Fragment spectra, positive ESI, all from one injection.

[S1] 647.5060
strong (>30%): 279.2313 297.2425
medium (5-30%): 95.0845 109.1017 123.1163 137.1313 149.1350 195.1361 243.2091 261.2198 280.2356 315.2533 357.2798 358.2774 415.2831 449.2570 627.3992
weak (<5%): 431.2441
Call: Best ion formula, uncertain: C36H71O9+. (p = 0.57). It comes off at 404 s.
Peak assignments: 95.0845 = C7H11+; 109.1017 = C8H13+; 123.1163 = C9H15+; 137.1313 = C10H17+; 195.1361 = C12H19O2+; 243.2091 = C18H27+; 261.2198 = C18H29O+; 279.2313 = C18H31O2+; 297.2425 = C18H33O3+; 315.2533 = C18H35O4+

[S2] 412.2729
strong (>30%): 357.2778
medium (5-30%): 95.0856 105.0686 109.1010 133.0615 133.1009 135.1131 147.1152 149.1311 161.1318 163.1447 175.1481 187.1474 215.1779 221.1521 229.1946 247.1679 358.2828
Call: By mass alone: 161.1318 C12H17+, 149.1311 C11H17+, 133.1009 C10H13+, 109.1010 C8H13+, 105.0686 C8H9+, 95.0856 C7H11+. It comes off at 407 s.

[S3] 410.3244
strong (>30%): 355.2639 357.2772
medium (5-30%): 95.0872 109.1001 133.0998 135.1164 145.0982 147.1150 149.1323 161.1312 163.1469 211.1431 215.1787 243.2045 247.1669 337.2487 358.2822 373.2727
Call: [M+NH4]+ of C24H40O4; probably Deoxycholic acid, CC(CCC(=O)O)C1CCC2C3CCC4CC(O)CCC4(C)C3CC(O)C12C or a near isomer. This scan alone may not settle the call. (p = 0.87). It comes off at 408 s.
Peak assignments: 109.1001 = C8H13+; 133.0998 = C10H13+; 135.1164 = C10H15+; 149.1323 = C11H17+; 161.1312 = C12H17+; 163.1469 = C12H19+; 215.1787 = C16H23+; 357.2772 = C24H37O2+ (loss of 2 H2O + NH3)
Structure candidates for C24H40O4 [M+NH4]+, most likely first: Deoxycholic acid, CC(CCC(=O)O)C1CCC2C3CCC4CC(O)CCC4(C)C3CC(O)C12C 0.40; CC(CCC(=O)O)C1CCC2C3CCC4CC(O)CCC4(C)C3C(O)CC12C 0.08; 1beta,3alpha-Dihydroxy-5beta-cholan-24-oic Acid, CC(CCC(=O)O)C1CCC2C3CCC4CC(O)CC(O)C4(C)C3CCC12C 0.07; Hyodeoxycholic acid, CC(CCC(=O)O)C1CCC2C3CC(O)C4CC(O)CCC4(C)C3CCC12C 0.06; other 0.39

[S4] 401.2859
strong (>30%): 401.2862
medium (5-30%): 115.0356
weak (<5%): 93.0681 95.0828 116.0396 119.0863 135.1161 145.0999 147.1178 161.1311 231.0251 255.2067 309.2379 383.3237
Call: Ion C20H42NaO6+, likely [M+Na]+ of C20H42O6; structure open. (p = 0.82). It comes off at 415 s.
Peak assignments: 115.0356 = C3H8NaO3+; 135.1161 = C10H15+; 145.0999 = C11H13+; 161.1311 = C12H17+; 309.2379 = C17H34NaO3+ (loss of C3H8O3); 401.2862 = precursor

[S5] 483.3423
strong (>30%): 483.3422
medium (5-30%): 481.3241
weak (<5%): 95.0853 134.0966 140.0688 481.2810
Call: By mass alone: 134.0966 C9H12N+, 95.0853 C7H11+. It comes off at 431 s.

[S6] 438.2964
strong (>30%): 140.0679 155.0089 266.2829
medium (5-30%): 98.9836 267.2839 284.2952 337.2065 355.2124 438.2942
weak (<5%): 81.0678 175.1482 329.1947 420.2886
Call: Ion C21H45NO6P+, likely [M+H]+ of C21H44NO6P; structure open. (p = 0.86). It comes off at 433 s.
Peak assignments: 98.9836 = H4O4P+; 155.0089 = C3H8O5P+; 175.1482 = C13H19+; 266.2829 = C18H36N+; 284.2952 = C18H38NO+; 438.2942 = precursor

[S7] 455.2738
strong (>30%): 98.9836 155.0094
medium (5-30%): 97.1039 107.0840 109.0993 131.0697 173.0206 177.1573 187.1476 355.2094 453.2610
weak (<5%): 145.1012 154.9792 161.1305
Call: Best ion formula, uncertain: C21H44O8P+. This scan alone may not settle the call. (p = 0.54). It comes off at 438 s.
Peak assignments: 98.9836 = H4O4P+; 107.0840 = C8H11+; 131.0697 = C6H11O3+; 145.1012 = C11H13+; 155.0094 = C3H8O5P+; 173.0206 = C3H10O6P+; 187.1476 = C14H19+

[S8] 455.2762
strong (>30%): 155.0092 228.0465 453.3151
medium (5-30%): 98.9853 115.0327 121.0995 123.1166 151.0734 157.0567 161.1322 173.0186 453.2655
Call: By mass alone: 161.1322 C12H17+, 123.1166 C9H15+. It comes off at 447 s.

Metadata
Organism: Rattus norvegicus
Mass spectrometer: impact
Study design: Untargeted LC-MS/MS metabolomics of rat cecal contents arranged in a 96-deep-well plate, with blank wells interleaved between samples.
Run details: method: C18 reversed-phase UHPLC, positive mode, Bruker maXis Impact; material: cecal content
Tags: GNPS, Metabolomics
MassIVE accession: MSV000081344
